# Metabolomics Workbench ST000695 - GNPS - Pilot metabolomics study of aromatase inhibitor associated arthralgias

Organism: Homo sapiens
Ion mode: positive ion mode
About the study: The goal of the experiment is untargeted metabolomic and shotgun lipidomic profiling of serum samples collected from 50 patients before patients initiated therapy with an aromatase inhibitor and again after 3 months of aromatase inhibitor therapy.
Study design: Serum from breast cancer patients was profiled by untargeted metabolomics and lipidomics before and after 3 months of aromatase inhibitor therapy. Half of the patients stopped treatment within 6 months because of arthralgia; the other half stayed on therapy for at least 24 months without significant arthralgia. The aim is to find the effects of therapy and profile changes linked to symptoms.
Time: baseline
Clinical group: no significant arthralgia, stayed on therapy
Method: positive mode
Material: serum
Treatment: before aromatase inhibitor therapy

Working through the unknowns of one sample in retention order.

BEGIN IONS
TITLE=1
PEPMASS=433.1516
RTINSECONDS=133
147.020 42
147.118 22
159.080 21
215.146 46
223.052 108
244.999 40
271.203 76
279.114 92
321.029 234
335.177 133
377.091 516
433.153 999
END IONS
Precursor loses C4H8 to 377.091, H3PO4 to 335.177.

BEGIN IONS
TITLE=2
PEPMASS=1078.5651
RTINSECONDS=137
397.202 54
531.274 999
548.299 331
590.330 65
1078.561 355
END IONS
Tentative composition C66H80NO12+. This ion alone may not settle the call. Much of the strong signal is not assigned to this ion.

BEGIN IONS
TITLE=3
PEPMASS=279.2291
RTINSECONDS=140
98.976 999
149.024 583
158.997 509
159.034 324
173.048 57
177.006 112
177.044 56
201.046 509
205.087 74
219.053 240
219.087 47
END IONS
Tentative composition C16H32NaO2+. This ion alone may not settle the call. Much of the strong signal is not assigned to this ion.

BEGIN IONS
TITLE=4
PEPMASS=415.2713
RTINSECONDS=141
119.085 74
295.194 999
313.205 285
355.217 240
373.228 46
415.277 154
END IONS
Fragments with one fitting formula: 119.085 C9H11+. Tentative formulas, best first: C21H40N2O4P+, score 0.08.

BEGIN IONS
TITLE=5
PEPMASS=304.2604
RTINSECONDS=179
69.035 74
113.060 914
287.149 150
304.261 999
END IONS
Ion formula C18H35NNaO+; adduct and structure open. This ion alone may not settle the call.

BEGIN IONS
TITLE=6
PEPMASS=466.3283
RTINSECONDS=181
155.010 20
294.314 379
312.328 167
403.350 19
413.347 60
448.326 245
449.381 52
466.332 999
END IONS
Ion formula C23H49NO6P+; adduct and structure open. This scan alone may not settle the call.

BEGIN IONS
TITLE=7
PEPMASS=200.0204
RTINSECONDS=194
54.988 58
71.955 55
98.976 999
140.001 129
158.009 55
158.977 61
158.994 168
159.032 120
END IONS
Likely calcium adduct ion: CaC6H10NO4+. Confidence 0.80.

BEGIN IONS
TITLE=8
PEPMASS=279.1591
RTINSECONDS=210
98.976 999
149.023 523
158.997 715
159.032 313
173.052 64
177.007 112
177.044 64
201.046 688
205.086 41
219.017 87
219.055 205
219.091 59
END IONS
Likely calcium adduct ion: CaC10H27N2O4+. Confidence 0.73.

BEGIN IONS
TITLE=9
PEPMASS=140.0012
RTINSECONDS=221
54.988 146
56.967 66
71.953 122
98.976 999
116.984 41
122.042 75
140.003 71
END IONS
Reads as inorganic or metal-containing ion. Confidence 0.80.

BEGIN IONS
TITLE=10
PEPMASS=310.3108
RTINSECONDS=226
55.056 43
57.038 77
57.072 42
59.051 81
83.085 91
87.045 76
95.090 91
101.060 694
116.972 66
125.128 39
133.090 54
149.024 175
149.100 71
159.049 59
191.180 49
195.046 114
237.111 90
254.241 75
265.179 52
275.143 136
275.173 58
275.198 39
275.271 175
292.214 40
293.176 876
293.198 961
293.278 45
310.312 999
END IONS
Tentative composition C20H40NO+. This scan alone may not settle the call. Much of the strong signal is not assigned to this ion.

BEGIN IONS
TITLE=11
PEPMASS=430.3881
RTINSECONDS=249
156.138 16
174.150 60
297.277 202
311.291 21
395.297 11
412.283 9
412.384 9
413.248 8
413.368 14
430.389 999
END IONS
Ion formula C25H52NO4+; adduct and structure open. This scan alone may not settle the call.

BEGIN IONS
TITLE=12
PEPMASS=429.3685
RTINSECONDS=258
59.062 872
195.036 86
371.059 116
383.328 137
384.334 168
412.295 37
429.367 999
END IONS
Ion formula C24H49N2O4+; adduct and structure open. This ion alone may not settle the call.

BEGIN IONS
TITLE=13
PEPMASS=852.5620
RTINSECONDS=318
575.503 999 C37H67O4+
835.532 132 C43H80O13P+ loss of NH3
852.556 143 precursor
END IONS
Likely formula C43H79O13P ([M+NH4]+, ion C43H83NO13P+). Confidence 0.97.

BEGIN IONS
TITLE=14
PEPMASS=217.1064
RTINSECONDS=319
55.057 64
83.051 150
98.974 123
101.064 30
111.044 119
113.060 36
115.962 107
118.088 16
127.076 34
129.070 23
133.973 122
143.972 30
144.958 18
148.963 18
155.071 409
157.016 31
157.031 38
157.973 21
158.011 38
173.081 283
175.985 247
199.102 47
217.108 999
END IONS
[M+H]+ of C10H16O5; probably Lactone G (AA-DEG), O=C1CCCCC(=O)OCCOCCO1 or a near isomer.

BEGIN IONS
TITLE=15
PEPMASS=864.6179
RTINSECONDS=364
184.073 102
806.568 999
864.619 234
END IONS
Tentatively the lipid Hex2Cer 34:1;O2 (C46H87NO13, [M+H]+). The selected precursor is its M+2 isotope peak. Confidence 0.51.

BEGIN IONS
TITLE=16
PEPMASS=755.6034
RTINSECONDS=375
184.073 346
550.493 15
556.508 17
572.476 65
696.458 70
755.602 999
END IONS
Tentative formulas, best first: C41H85N2NaO6P+, score 0.38.

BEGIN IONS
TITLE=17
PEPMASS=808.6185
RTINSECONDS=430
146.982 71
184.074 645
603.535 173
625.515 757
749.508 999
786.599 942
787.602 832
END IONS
Tentative composition C45H88NNaO7P+. This ion alone may not settle the call.

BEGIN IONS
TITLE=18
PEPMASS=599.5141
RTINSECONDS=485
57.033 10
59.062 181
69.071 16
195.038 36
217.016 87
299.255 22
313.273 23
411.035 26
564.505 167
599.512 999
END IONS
Fragments with one fitting formula: 69.071 C5H9+, 57.033 C3H5O+.

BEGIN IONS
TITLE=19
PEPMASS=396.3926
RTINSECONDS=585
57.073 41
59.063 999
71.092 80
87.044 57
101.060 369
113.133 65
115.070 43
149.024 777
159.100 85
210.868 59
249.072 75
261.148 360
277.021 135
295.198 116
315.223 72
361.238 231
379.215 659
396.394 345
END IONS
Fragments with one fitting formula: 113.133 C8H17+, 101.060 C5H9O2+, 87.044 C4H7O2+.
